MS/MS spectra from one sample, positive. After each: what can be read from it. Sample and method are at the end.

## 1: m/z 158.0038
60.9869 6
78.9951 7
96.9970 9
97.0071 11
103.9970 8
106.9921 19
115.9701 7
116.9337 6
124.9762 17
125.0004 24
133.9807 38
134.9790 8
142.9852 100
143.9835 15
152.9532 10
Reads as inorganic or metal-containing ion. RT 203 s.

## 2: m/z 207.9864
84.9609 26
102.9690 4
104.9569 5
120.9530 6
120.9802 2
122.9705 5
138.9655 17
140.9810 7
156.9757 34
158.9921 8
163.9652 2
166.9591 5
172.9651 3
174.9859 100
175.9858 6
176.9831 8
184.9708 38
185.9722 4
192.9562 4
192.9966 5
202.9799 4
Reads as inorganic or metal-containing ion. RT 236 s.

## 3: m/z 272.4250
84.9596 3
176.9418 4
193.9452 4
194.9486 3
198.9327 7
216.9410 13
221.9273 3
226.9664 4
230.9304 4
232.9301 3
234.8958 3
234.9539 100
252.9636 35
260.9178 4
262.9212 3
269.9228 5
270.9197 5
Reads as inorganic or metal-containing ion. RT 243 s.

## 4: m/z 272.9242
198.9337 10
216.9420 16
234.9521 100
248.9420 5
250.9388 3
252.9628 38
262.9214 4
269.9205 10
Reads as inorganic or metal-containing ion. RT 269 s.

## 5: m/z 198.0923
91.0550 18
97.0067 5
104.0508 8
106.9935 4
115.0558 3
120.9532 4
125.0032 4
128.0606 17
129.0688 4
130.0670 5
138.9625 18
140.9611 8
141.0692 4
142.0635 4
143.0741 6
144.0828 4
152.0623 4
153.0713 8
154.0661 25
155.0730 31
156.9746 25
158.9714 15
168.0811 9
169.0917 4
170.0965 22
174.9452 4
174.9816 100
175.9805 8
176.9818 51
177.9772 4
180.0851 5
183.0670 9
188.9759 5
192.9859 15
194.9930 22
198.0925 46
Ion formula C13H12NO+; adduct and structure open. This scan alone may not settle the call. Much of the strong signal is not assigned to this ion. RT 308 s.

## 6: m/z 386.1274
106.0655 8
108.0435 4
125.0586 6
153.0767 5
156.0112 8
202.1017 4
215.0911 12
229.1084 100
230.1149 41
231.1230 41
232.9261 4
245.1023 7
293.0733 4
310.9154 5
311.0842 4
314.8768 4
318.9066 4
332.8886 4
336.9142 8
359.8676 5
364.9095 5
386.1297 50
C18H20N5O3S+; most likely C18H19N5O3S as [M+H]+. No structure assigned. This scan alone may not settle the call. RT 320 s.
Peak formulas, by exact mass: 106.0655: C7H8N+; 156.0112: C6H6NO2S+; 229.1084: C12H13N4O+; 386.1297: C18H20N5O3S+ precursor

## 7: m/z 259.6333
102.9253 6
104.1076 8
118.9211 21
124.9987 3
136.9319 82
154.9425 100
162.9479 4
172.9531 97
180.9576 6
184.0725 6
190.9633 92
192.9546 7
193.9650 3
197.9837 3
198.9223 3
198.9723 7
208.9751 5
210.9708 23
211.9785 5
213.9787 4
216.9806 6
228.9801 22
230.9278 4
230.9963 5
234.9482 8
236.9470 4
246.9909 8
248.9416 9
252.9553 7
Reads as inorganic or metal-containing ion. RT 394 s.

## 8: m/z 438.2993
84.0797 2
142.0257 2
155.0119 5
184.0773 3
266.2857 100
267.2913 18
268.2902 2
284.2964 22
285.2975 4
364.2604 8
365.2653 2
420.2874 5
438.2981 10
A weak lead: LPE O-16:1, C21H44NO6P, [M+H]+. This scan alone may not settle the call. RT 396 s.
Peak formulas, by exact mass: 155.0119: C3H8O5P+; 266.2857: C18H36N+; 284.2964: C18H38NO+; 420.2874: C21H43NO5P+; 438.2981: C21H45NO6P+ precursor

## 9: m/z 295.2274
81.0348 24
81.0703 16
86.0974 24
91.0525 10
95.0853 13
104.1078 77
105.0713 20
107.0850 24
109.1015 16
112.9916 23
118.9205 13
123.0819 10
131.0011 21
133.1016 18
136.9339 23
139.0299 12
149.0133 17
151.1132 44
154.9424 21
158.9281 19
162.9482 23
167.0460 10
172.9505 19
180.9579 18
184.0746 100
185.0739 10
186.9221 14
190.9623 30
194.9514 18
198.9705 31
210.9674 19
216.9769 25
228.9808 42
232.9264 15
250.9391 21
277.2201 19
Formula: undetermined. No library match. RT 407 s.

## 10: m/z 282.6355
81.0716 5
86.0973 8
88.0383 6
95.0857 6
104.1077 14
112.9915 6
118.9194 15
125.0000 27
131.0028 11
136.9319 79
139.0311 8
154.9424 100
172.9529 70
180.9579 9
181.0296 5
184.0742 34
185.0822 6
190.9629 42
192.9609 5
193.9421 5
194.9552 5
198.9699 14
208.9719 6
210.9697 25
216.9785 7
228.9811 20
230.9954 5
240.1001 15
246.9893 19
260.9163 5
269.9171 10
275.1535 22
Reads as inorganic or metal-containing ion. RT 417 s.

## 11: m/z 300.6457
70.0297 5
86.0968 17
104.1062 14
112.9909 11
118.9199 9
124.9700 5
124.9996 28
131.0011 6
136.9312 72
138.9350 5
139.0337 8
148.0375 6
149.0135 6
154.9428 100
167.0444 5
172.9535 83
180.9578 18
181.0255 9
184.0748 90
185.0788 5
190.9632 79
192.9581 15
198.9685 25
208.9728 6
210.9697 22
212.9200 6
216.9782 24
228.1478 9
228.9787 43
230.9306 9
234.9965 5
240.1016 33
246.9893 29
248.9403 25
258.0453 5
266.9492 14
Reads as inorganic or metal-containing ion. RT 419 s.

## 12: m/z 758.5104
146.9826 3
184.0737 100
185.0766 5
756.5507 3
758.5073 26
A weak lead: PC 36:7, C44H74NO8P, [M+H-H2O]+. This scan alone may not settle the call. RT 515 s.
Peak formulas, by exact mass: 184.0737: C5H15NO4P+; 758.5073: C44H73NO7P+ precursor

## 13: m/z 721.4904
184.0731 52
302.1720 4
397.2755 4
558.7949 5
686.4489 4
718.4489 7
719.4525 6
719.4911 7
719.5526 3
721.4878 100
Candidate ion formulas, none certain: C41H69O10+ (37% of fragment height). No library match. RT 536 s.

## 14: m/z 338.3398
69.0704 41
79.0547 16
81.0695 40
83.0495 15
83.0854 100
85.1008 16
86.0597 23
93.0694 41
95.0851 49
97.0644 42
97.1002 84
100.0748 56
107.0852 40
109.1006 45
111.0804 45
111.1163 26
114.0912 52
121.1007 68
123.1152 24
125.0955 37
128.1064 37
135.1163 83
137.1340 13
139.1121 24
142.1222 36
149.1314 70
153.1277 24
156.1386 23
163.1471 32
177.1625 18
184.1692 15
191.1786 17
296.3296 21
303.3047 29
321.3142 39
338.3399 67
Losses from the precursor: NH3 to 321.3142, C2H2O to 296.3296. Formula: undetermined. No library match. RT 550 s.

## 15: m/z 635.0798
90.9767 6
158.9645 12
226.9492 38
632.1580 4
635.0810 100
Reads as inorganic or metal-containing ion. RT 555 s.

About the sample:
Source: Mus musculus
Mass spectrometer: impact
Preparation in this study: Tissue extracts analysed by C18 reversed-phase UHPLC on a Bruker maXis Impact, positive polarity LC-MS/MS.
This injection: material: uterus; treatment: GBS colonization; method: C18 RP-UHPLC positive maXis Impact
Accession: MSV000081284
